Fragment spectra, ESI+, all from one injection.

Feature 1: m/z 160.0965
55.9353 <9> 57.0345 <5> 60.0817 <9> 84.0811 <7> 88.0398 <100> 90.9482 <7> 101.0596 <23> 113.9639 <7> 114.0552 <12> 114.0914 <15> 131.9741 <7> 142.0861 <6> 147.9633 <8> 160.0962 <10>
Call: Ion C7H14NO3+, likely [M+H]+ of C7H13NO3; structure open. RT = 2.2 min.
Assigned peaks: m/z 57.0345 C3H5O+ | m/z 60.0817 C3H10N+ | m/z 84.0811 C5H10N+ loss of C2H4O3 | m/z 88.0398 C3H6NO2+ loss of C4H8O | m/z 101.0596 C5H9O2+ loss of C2H5NO | m/z 114.0552 C5H8NO2+ loss of C2H6O | m/z 114.0914 C6H12NO+ loss of CH2O2 | m/z 142.0861 C7H12NO2+ loss of H2O | m/z 160.0962 precursor

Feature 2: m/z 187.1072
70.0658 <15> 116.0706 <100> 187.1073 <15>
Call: [M+H]+ of C8H14N2O3; probably Alanyl-proline, CC(N)C(=O)N1CCCC1C(=O)O or a near isomer. Likely class: Carboxylic acids and derivatives. RT = 2.1 min.
Candidates for C8H14N2O3 [M+H]+, with the chance of each: Alanyl-proline, CC(N)C(=O)N1CCCC1C(=O)O, p=0.74 | none of these, p=0.26
Assigned peaks: m/z 70.0658 C4H8N+ | m/z 116.0706 C5H10NO2+ loss of C3H5NO | m/z 187.1073 precursor

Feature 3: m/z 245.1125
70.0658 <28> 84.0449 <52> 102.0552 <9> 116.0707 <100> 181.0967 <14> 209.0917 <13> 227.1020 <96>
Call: [M+H]+ of C10H16N2O5; a weak lead is Glu-Pro, NC(CCC(=O)O)C(=O)N1CCCC1C(=O)O or something close to it. Likely class: Carboxylic acids and derivatives. RT = 2.2 min.
Candidates for C10H16N2O5 [M+H]+, with the chance of each: Glu-Pro, NC(CCC(=O)O)C(=O)N1CCCC1C(=O)O, p=0.69 | none of these, p=0.31
Assigned peaks: m/z 70.0658 C4H8N+ | m/z 84.0449 C4H6NO+ | m/z 102.0552 C4H8NO2+ | m/z 116.0707 C5H10NO2+ | m/z 181.0967 C9H13N2O2+ loss of CH2O2 + H2O | m/z 209.0917 C10H13N2O3+ loss of 2 H2O

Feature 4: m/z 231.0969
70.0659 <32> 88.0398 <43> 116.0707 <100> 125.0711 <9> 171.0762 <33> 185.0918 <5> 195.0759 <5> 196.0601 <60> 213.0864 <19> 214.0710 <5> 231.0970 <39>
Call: [M+H]+ of C9H14N2O5; probably Aspartyl-proline, NC(CC(=O)O)C(=O)N1CCCC1C(=O)O or a near isomer. Likely class: Carboxylic acids and derivatives. RT = 2.1 min.
Candidates for C9H14N2O5 [M+H]+, with the chance of each: Aspartyl-proline, NC(CC(=O)O)C(=O)N1CCCC1C(=O)O, p=0.71 | none of these, p=0.29
Assigned peaks: m/z 70.0659 C4H8N+ | m/z 88.0398 C3H6NO2+ | m/z 116.0707 C5H10NO2+ | m/z 125.0711 C6H9N2O+ | m/z 171.0762 C7H11N2O3+ loss of C2H4O2 | m/z 185.0918 C8H13N2O3+ loss of CH2O2 | m/z 195.0759 C9H11N2O3+ loss of 2 H2O | m/z 196.0601 C9H10NO4+ loss of H2O + NH3 | m/z 214.0710 C9H12NO5+ loss of NH3 | m/z 231.0970 precursor

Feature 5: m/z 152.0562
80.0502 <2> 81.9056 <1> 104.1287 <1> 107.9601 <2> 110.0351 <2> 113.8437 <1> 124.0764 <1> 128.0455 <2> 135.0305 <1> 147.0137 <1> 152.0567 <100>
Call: Composition C5H6N5O+; not identified further. RT = 2.1 min

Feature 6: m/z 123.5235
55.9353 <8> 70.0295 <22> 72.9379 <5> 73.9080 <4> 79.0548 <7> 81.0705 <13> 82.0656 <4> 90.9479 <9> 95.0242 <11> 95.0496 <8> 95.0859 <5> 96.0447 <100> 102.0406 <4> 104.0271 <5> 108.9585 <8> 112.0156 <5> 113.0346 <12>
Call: Formula: undetermined. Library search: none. RT = 2.2 min

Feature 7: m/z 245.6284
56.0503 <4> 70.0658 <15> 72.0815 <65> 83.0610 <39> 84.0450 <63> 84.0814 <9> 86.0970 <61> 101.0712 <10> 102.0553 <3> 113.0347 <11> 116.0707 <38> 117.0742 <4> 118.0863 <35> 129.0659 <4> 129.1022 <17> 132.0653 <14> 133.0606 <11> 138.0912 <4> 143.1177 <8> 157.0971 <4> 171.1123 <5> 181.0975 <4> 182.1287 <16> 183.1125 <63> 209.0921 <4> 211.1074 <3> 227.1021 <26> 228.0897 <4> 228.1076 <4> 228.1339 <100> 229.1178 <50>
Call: Formula: undetermined. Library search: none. RT = 2.3 min

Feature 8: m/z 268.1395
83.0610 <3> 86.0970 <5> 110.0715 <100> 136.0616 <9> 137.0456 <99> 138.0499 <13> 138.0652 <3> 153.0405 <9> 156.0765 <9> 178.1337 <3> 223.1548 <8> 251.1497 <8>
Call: Ion C11H18N5O3+, likely [M+H]+ of C11H17N5O3; structure open. Likely class: Carboxylic acids and derivatives. This scan alone may not settle the call. RT = 2.3 min.
Assigned peaks: m/z 86.0970 C5H12N+ | m/z 110.0715 C5H8N3+ | m/z 136.0616 C5H6N5+ | m/z 137.0456 C5H5N4O+ | m/z 153.0405 C5H5N4O2+ | m/z 156.0765 C6H10N3O2+

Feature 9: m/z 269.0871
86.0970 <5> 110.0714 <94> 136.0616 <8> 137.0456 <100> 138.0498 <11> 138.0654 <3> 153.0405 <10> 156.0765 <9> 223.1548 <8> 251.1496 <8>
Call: [M+H]+ of C10H12N4O5, probably Inosine, O=c1nc[nH]c2c1ncn2C1OC(CO)C(O)C1O. Likely class: Purine nucleosides. RT = 2.3 min.
Candidates for C10H12N4O5 [M+H]+, with the chance of each: Inosine, O=c1nc[nH]c2c1ncn2C1OC(CO)C(O)C1O, p=0.84 | Allopurinol riboside, OCC1OC(n2ncc3c(O)ncnc32)C(O)C1O, p=0.07 | none of these, p=0.09
Assigned peaks: m/z 110.0714 C5H8N3+ | m/z 136.0616 C4H10NO4+ | m/z 137.0456 C5H5N4O+ (*n1cnc2c(=O)nc[nH]c21) | m/z 153.0405 C5H5N4O2+ | m/z 156.0765 C6H10N3O2+

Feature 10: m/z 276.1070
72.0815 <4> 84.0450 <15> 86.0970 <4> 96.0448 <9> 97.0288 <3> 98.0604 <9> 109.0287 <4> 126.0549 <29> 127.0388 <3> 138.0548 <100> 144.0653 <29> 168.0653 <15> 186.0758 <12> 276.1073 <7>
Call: [M+H-H2O]+ of C11H19NO8; probably N-Acetylmuramic Acid, CC(=O)NC1C(O)OC(CO)C(O)C1OC(C)C(=O)O or a near isomer. Likely class: Organooxygen compounds. RT = 2.3 min.
Candidates, with the chance of each: N-Acetylmuramic Acid, CC(=O)NC1C(O)OC(CO)C(O)C1OC(C)C(=O)O as [M+H-H2O]+, p=0.46 | CC(O)=NC1C2OCC(O2)C(O)C1OC(C)C(=O)O as [M+H]+, p=0.13 | none of these, p=0.41
Assigned peaks: m/z 72.0815 C4H10N+ | m/z 84.0450 C4H6NO+ | m/z 96.0448 C5H6NO+ | m/z 98.0604 C5H8NO+ | m/z 109.0287 C6H5O2+ | m/z 126.0549 C6H8NO2+ | m/z 138.0548 C7H8NO2+ | m/z 144.0653 C6H10NO3+ | m/z 168.0653 C8H10NO3+ | m/z 186.0758 C8H12NO4+ loss of C3H6O3 | m/z 276.1073 precursor

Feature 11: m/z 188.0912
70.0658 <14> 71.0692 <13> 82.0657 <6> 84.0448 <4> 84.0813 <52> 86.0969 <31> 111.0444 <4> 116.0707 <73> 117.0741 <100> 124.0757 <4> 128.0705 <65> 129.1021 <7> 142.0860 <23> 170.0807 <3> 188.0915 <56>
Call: Ion C8H14NO4+, likely [M+H]+ of C8H13NO4; structure open. Likely class: Carboxylic acids and derivatives. RT = 2.1 min.
Candidates for C8H13NO4 [M+H]+, with the chance of each: 1-(2-carboxyethyl)pyrrolidine-2-carboxylic acid, O=C(O)CCN1CCCC1C(=O)O, p=0.45 | 6-(carboxymethyl)piperidine-2-carboxylic acid, O=C(O)CC1CCCC(C(=O)O)N1, p=0.03 | none of these, p=0.52
Assigned peaks: m/z 70.0658 C4H8N+ | m/z 82.0657 C5H8N+ | m/z 84.0813 C5H10N+ | m/z 86.0969 C5H12N+ | m/z 111.0444 C6H7O2+ loss of C2H7NO2 | m/z 116.0707 C5H10NO2+ loss of C3H4O2 | m/z 124.0757 C7H10NO+ loss of CH2O2 + H2O | m/z 128.0705 C6H10NO2+ loss of C2H4O2 | m/z 142.0860 C7H12NO2+ loss of CH2O2 | m/z 188.0915 precursor

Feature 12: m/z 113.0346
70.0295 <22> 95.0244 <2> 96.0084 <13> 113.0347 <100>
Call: [M+H]+ of C4H4N2O2, probably Uracil, O=c1cc[nH]c(=O)[nH]1. Likely class: Diazines. RT = 2.2 min.
Candidates for C4H4N2O2 [M+H]+, with the chance of each: Uracil, O=c1cc[nH]c(=O)[nH]1, p=0.80 | none of these, p=0.20
Assigned peaks: m/z 70.0295 C3H4NO+ loss of HNCO | m/z 95.0244 C4H3N2O+ loss of H2O | m/z 96.0084 C4H2NO2+ loss of NH3 | m/z 113.0347 precursor

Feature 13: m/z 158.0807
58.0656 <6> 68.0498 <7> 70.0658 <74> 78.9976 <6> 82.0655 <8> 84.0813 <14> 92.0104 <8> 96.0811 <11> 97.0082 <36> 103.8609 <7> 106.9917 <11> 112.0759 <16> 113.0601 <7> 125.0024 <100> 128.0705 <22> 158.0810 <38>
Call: [M+H]+ of C7H11NO3, probably N-acetylproline, CC(=O)N1CCCC1C(=O)O. RT = 2.0 min

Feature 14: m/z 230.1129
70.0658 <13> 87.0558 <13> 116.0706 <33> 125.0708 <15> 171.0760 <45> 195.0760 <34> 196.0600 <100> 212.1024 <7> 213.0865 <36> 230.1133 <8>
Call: Composition C9H16N3O4+; not identified further. Likely class: Carboxylic acids and derivatives. RT = 2.0 min.
Assigned peaks: m/z 70.0658 C4H8N+ | m/z 87.0558 C3H7N2O+ | m/z 116.0706 C5H10NO2+ | m/z 125.0708 C6H9N2O+ | m/z 171.0760 C7H11N2O3+ loss of C2H5NO | m/z 195.0760 C9H11N2O3+ loss of H2O + NH3 | m/z 213.0865 C9H13N2O4+ loss of NH3 | m/z 230.1133 precursor

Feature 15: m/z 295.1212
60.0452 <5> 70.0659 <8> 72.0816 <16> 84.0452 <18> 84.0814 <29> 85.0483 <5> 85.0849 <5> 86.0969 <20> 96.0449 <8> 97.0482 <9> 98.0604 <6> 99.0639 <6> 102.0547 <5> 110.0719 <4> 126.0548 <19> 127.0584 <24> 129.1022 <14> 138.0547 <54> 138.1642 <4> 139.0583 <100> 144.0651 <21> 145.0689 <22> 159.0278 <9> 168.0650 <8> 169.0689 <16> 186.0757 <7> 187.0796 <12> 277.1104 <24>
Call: Composition C11H20NO8+; not identified further. What was isolated is the M+1 isotope of that ion. RT = 2.3 min

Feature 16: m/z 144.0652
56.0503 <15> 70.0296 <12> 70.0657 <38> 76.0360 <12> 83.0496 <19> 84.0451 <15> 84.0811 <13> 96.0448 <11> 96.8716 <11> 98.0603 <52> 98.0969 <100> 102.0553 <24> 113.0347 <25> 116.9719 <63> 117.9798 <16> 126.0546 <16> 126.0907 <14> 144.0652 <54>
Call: Composition C6H10NO3+; not identified further. RT = 2.2 min

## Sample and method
Mass spectrometer: Q Exactive
This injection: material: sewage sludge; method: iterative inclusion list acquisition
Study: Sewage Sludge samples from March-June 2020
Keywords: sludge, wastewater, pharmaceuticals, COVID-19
